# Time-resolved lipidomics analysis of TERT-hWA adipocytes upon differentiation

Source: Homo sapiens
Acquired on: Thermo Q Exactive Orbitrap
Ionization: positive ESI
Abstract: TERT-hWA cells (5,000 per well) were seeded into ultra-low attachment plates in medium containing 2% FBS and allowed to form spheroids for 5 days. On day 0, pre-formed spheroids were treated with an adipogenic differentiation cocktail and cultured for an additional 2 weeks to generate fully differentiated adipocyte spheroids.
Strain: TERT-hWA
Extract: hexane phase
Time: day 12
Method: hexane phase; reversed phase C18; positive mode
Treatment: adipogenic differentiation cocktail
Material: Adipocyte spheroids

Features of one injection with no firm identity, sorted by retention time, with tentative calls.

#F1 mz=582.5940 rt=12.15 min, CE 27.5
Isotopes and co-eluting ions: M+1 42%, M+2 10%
mz[97.007]=9
mz[281.295]=45 [C18H37N2+]
mz[282.279]=100 [C18H36NO+]
mz[299.306]=67 [C18H39N2O+]
mz[537.536]=15 [C34H69N2O2+ (C2H7N lost)]
-> Tentatively N-[2-(hexadecanoylamino)ethyl]octadecanamide, CCCCCCCCCCCCCCCCCC(=O)NCCNC(=O)CCCCCCCCCCCCCCC or a related isomer (C36H72N2O2, [M+NH4]+).
Structure candidates for C36H72N2O2 [M+NH4]+, most likely first: 0.65 N-[2-(hexadecanoylamino)ethyl]octadecanamide, CCCCCCCCCCCCCCCCCC(=O)NCCNC(=O)CCCCCCCCCCCCCCC | 0.35 something else

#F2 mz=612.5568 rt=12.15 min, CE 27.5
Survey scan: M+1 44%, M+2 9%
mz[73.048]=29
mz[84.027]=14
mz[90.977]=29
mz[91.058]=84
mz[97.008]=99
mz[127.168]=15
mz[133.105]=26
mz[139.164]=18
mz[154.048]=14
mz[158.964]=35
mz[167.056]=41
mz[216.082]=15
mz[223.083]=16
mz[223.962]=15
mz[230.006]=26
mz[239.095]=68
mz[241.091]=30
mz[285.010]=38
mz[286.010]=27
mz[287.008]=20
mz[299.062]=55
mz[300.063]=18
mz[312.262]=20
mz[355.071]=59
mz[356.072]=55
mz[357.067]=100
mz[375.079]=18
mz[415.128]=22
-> The ion is C37H74NO5+. A better scan would help confirm this. Much of the strong signal is not assigned to this ion.

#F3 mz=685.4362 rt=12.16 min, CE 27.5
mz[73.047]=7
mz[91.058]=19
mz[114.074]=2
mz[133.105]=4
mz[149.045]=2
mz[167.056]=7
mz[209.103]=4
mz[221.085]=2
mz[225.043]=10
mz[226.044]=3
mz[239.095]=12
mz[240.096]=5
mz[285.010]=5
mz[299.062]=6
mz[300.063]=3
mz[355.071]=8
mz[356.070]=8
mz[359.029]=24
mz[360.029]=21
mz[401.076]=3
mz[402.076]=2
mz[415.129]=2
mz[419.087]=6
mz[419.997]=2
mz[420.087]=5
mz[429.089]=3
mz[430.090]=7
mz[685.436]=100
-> The ion is C42H63NaO4P+. This ion alone may not settle the call. The spectrum may be mixed.

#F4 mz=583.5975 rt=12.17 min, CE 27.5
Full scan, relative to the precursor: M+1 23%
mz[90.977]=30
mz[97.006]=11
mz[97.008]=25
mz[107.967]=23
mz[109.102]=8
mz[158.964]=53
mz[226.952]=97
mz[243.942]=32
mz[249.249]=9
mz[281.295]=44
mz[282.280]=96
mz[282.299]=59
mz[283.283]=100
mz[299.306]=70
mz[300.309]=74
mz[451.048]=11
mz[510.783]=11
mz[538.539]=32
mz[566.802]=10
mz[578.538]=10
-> Ion formula probably C36H76N3O2+. The selected precursor is its M+1 isotope peak.

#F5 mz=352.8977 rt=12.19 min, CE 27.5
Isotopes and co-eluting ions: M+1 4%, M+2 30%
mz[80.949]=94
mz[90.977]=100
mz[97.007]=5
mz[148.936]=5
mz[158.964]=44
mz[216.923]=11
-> Reads as inorganic or metal-containing ion.

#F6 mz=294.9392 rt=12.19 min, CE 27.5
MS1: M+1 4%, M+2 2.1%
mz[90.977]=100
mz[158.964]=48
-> Reads as inorganic or metal-containing ion.

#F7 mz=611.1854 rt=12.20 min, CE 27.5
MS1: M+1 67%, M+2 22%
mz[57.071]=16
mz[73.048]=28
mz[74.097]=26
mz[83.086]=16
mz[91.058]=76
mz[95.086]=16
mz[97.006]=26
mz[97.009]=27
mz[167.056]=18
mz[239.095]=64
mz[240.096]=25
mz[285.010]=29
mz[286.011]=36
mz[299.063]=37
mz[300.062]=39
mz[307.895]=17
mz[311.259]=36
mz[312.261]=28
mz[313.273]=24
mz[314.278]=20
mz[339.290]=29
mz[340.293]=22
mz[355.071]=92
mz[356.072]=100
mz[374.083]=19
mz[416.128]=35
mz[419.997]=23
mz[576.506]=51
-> By mass alone: 95.086 C7H11+, 83.086 C6H11+, 74.097 C4H12N+, 57.071 C4H9+. No formula scored well. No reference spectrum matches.

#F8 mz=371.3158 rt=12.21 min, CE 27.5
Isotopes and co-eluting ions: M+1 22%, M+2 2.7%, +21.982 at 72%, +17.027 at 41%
mz[57.071]=19 [C4H9+]
mz[65.975]=51
mz[71.086]=34 [C5H11+]
mz[82.945]=6
mz[90.977]=5
mz[91.058]=20
mz[97.008]=16
mz[98.919]=7
mz[101.060]=37 [C5H9O2+]
mz[106.856]=4
mz[107.967]=9
mz[111.045]=31 [C6H7O2+]
mz[128.082]=5
mz[129.055]=95 [C6H9O3+]
mz[133.105]=8
mz[147.065]=100 [C6H11O4+]
mz[171.102]=29 [C9H15O3+]
mz[172.094]=4
mz[189.113]=6 [C9H17O4+]
mz[231.160]=12 [C12H23O4+]
mz[285.010]=7
mz[329.084]=8
-> Tentatively Di(2-ethylhexyl) adipate, CCCCC(CC)COC(=O)CCCCC(=O)OCC(CC)CCCC (C22H42O4, [M+H]+). Class: Fatty Acyls.
Structure candidates for C22H42O4 [M+H]+, most likely first: 0.65 Di(2-ethylhexyl) adipate, CCCCC(CC)COC(=O)CCCCC(=O)OCC(CC)CCCC | 0.08 Dioctyl adipate, CCCCCCCCOC(=O)CCCCC(=O)OCCCCCCCC | 0.27 something else

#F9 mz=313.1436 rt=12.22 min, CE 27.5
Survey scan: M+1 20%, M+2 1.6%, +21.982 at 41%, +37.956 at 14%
mz[57.071]=5 [C4H9+]
mz[91.055]=100 [C7H7+]
mz[149.024]=31 [C8H5O3+]
mz[159.021]=14
mz[191.071]=5 [C11H11O3+]
mz[209.081]=6 [C11H13O4+]
mz[215.084]=10
mz[275.141]=5
-> [M+H]+ of C19H20O4; probably Benzyl butyl phthalate, CCCCOC(=O)c1ccccc1C(=O)OCc1ccccc1 or a near isomer. Class: Benzene and substituted derivatives.
Structure candidates for C19H20O4 [M+H]+, most likely first: 0.83 Benzyl butyl phthalate, CCCCOC(=O)c1ccccc1C(=O)OCc1ccccc1 | 0.17 something else

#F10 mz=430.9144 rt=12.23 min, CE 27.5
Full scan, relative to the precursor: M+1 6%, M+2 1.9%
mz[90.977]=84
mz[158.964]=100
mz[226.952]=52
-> Likely salt cluster ion: C6H6O12Na7+.

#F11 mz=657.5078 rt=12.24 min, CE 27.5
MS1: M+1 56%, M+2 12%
mz[69.071]=5 [C5H9+]
mz[71.086]=8 [C5H11+]
mz[73.056]=5
mz[81.071]=3 [C6H9+]
mz[83.086]=3 [C6H11+]
mz[90.977]=3
mz[95.086]=5 [C7H11+]
mz[97.006]=4
mz[97.009]=3
mz[97.102]=5 [C7H13+]
mz[99.081]=7 [C6H11O+]
mz[109.102]=3 [C8H13+]
mz[110.871]=2
mz[121.102]=6 [C9H13+]
mz[135.117]=4 [C10H15+]
mz[209.190]=4 [C14H25O+]
mz[232.908]=3
mz[237.221]=2
mz[361.358]=2
mz[381.301]=23 [C23H41O4+]
mz[383.794]=2
mz[403.283]=19 [C23H40NaO4+]
mz[409.332]=18
mz[431.314]=14 [C25H44NaO4+]
mz[519.442]=23
mz[541.424]=16 [C33H58NaO4+]
mz[589.481]=10 [C35H66NaO5+ (C4H4O lost)]
mz[657.508]=100 [C39H70NaO6+ precursor]
-> Ion formula probably C39H70NaO6+.

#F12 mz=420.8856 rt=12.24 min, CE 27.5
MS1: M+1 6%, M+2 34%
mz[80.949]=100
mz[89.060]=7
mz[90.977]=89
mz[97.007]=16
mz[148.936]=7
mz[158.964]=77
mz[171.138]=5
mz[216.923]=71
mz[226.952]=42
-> Reads as inorganic or metal-containing ion.

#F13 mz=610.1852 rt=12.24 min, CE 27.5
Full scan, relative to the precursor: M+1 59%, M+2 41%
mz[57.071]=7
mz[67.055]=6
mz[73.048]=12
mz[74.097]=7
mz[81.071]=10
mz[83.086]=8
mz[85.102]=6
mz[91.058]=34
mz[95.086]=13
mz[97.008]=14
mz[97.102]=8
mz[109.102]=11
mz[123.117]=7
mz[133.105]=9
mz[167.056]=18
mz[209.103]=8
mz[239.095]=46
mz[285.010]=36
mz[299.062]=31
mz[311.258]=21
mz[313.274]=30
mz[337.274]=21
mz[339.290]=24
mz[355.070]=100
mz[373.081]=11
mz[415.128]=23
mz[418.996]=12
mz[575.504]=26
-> Reads as siloxane background ion. A better scan would help confirm this.

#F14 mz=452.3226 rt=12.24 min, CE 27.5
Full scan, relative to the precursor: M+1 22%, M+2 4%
mz[57.071]=7 [C4H9+ from *CCCC]
mz[89.060]=96 [C4H9O2+]
mz[97.008]=11
mz[101.097]=11 [C6H13O+ from *CCOCCCC]
mz[107.071]=13 [C4H11O3+]
mz[111.044]=6 [C6H7O2+]
mz[133.086]=49 [C6H13O3+]
mz[145.123]=81 [C8H17O2+ from *CCOCCOCCCC]
mz[149.118]=15 [C7H17O3+]
mz[151.097]=5 [C6H15O4+]
mz[155.070]=69 [C8H11O3+]
mz[157.086]=21 [C8H13O3+]
mz[163.133]=100 [C8H19O3+ from *OCCOCCOCCCC]
mz[166.200]=4
mz[173.081]=10 [C8H13O4+]
mz[177.112]=5 [C8H17O4+]
mz[180.895]=9
mz[199.096]=5 [C10H15O4+]
mz[217.107]=32 [C10H17O5+]
mz[239.149]=31
mz[255.160]=14
mz[261.133]=9
mz[273.170]=7
mz[317.196]=33
-> Likely Bis[2-(2-butoxyethoxy)ethyl] hexandioate, CCCCOCCOCCOC(=O)CCCCC(=O)OCCOCCOCCCC (C22H42O8, [M+NH4]+).
Structure candidates for C22H42O8 [M+NH4]+, most likely first: 0.72 Bis[2-(2-butoxyethoxy)ethyl] hexandioate, CCCCOCCOCCOC(=O)CCCCC(=O)OCCOCCOCCCC | 0.28 something else

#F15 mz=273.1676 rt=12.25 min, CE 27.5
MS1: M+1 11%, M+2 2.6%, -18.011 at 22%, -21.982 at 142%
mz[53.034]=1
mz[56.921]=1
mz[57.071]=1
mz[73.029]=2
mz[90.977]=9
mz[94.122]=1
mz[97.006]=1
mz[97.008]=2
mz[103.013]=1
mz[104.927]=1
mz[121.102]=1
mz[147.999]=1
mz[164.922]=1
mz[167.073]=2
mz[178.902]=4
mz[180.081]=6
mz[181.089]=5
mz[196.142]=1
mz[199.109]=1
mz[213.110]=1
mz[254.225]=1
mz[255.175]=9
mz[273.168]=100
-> The ion is C12H26NaO5+. This ion alone may not settle the call.

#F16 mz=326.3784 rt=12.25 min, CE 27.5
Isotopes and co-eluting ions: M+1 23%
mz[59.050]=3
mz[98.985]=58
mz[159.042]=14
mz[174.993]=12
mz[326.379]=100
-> Ion formula probably C22H48N+.

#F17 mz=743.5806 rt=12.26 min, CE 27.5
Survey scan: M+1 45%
mz[80.949]=3
mz[81.071]=4 [C6H9+]
mz[90.977]=3
mz[91.058]=4
mz[95.086]=3 [C7H11+]
mz[97.006]=4
mz[97.009]=2
mz[109.102]=3 [C8H13+]
mz[161.009]=3 [C5H5O6+]
mz[195.099]=9 [C9H16NaO3+]
mz[223.131]=7 [C11H20NaO3+]
mz[248.852]=2
mz[355.071]=6
mz[359.030]=5
mz[415.130]=2
mz[429.090]=4
mz[465.359]=4
mz[467.372]=3 [C26H52NaO5+]
mz[487.341]=19 [C28H48NaO5+]
mz[489.357]=13 [C28H50NaO5+]
mz[489.704]=2
mz[515.373]=3 [C30H52NaO5+]
mz[524.530]=2
mz[549.490]=5
mz[571.473]=6
mz[601.742]=2
mz[733.922]=2
mz[743.580]=100 [C44H80NaO7+ precursor]
-> Ion formula probably C44H80NaO7+.

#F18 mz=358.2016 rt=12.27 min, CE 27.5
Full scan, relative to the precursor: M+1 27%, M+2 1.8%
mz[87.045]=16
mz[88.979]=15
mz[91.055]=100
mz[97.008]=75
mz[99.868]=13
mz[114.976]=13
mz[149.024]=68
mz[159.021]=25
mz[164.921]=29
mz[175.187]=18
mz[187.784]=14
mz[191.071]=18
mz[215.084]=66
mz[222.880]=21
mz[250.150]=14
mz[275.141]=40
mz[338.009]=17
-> Ion formula probably C21H28NO4+. A better scan would help confirm this. Much of the strong signal is not assigned to this ion.

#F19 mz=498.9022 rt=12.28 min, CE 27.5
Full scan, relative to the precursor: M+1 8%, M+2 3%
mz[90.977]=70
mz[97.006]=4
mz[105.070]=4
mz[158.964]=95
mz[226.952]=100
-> Likely salt cluster ion: C7H3O10F6Na6+.
